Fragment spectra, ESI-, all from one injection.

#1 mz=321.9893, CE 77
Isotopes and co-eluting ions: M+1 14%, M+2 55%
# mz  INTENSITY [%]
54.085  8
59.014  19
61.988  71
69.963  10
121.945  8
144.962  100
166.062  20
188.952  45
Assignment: Reads as inorganic or metal-containing ion. This scan alone may not settle the call. Observed at 101 s.

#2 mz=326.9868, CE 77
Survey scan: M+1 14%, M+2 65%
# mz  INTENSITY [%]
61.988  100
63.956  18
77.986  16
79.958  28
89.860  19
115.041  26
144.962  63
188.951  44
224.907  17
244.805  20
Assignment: Reads as inorganic or metal-containing ion. Observed at 102 s.

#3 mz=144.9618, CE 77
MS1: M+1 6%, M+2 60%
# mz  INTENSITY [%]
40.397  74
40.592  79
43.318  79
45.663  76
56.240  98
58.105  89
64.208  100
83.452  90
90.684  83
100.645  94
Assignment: Composition C6H3Cl2-; not identified further. May be an in-source fragment. Much of the strong signal is not assigned to this ion. Observed at 101 s.

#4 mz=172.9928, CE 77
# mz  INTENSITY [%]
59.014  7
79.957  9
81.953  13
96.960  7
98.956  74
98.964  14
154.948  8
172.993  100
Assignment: Reads as inorganic or metal-containing ion. Observed at 100 s.

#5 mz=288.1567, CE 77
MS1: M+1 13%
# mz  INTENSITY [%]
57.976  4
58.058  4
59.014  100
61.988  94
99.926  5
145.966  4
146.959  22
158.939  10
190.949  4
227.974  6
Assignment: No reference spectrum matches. Tentative formulas, best first: C12H22N3O5- (43% of fragment height). Fragments with one fitting formula: 59.014 C2H3O2-. Observed at 100 s.

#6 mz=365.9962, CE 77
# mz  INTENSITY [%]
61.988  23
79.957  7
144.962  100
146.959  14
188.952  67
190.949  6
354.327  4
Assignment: Reads as inorganic or metal-containing ion. The spectrum may be mixed. Observed at 98 s.

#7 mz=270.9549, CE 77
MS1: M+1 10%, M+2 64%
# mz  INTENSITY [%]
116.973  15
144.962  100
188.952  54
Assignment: Reads as inorganic or metal-containing ion. Observed at 102 s.

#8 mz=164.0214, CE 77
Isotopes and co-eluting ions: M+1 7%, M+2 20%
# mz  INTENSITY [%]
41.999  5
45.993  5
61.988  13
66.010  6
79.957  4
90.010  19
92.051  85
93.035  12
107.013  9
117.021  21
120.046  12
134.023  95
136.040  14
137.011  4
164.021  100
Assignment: Composition C5H2N5O2-; not identified further. Observed at 109 s.

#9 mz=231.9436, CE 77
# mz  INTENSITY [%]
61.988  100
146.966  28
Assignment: Reads as inorganic or metal-containing ion. Observed at 106 s.

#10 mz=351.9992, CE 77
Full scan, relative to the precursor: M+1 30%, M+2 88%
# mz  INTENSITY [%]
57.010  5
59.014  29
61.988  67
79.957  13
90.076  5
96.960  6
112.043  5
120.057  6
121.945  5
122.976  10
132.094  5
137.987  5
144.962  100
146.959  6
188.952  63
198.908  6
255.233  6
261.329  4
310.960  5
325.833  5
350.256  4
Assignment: Reads as inorganic or metal-containing ion. Observed at 101 s.

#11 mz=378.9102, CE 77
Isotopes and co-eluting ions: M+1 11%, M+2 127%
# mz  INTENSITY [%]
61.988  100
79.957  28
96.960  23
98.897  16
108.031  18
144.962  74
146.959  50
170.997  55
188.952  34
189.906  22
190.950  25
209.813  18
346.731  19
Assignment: Reads as inorganic or metal-containing ion. Observed at 99 s.

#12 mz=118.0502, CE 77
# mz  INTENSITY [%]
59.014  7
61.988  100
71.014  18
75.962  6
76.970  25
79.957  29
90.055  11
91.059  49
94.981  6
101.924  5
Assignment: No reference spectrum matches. No confident formula. Mass differences fit CO to 90.055, C4H8 to 61.988. Fragments with one fitting formula: 71.014 C3H3O2-, 59.014 C2H3O2-. Observed at 100 s.

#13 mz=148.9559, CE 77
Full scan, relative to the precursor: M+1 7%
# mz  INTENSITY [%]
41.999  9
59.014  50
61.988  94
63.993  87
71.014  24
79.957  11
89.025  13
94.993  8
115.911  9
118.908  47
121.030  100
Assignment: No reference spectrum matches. No confident formula. Observed at 97 s.

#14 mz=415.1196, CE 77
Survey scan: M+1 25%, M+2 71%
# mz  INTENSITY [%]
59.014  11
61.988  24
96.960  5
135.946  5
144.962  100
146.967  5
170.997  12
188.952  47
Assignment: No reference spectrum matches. Tentative formulas, best first: C19H25Cl2N2O4- (68% of fragment height). Under C19H25Cl2N2O4-: fragments: 188.952 C7H3Cl2O2-, 170.997 C6H4ClN2O2-, 144.962 C6H3Cl2-, 59.014 C2H3O2-. Observed at 99 s.

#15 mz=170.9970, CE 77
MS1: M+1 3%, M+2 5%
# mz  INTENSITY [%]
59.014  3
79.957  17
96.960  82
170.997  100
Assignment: Composition C3H7O6S-; not identified further. This scan alone may not settle the call. Observed at 97 s.
Peak formulas, by exact mass: m/z 170.997 C3H7O6S- precursor; m/z 96.960 HO4S- loss of C3H6O2; m/z 59.014 C2H3O2-

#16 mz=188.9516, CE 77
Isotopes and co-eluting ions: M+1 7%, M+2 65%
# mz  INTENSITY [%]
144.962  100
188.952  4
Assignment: C7H3Cl2O2-; most likely C7H4Cl2O2 as [M-H]-. No structure assigned. This scan alone may not settle the call. Observed at 109 s.
Possible structures for C7H4Cl2O2 [M-H]- (probability): 2,4-Dichlorobenzoic acid, O=C(O)c1ccc(Cl)cc1Cl 37%; 3,4-dichlorobenzoic acid, O=C(O)c1ccc(Cl)c(Cl)c1 13%; 2,5-dichlorobenzoic acid, O=C(O)c1cc(Cl)ccc1Cl 11%; something else 39%
Peak formulas, by exact mass: m/z 188.952 C7H3Cl2O2- precursor; m/z 144.962 C6H3Cl2- loss of CO2

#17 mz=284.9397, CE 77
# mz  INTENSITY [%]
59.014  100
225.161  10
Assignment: Reads as inorganic or metal-containing ion. This scan alone may not settle the call. Observed at 98 s.

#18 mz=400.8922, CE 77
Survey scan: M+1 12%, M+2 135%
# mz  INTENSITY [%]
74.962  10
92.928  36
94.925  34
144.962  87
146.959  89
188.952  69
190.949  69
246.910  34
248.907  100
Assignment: Reads as inorganic or metal-containing ion. Observed at 97 s.

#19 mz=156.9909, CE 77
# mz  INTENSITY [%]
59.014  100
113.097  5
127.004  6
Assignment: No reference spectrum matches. No confident formula. Mass differences fit H3PO4 to 59.014. Fragments with one fitting formula: 59.014 C2H3O2-. The spectrum may be mixed. Observed at 109 s.

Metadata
Source: Mus musculus
MS platform: Thermo orbitrap exploris 240
Genotype: MBC knockout
Treatment: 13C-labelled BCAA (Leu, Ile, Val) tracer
Time: 2 h
Material: differentiated brown adipocytes
Sample: chromatography: HILIC; ACQUITY UPLC BEH Amide (100 × 2.1mm, 1.7um); Cell
Dataset: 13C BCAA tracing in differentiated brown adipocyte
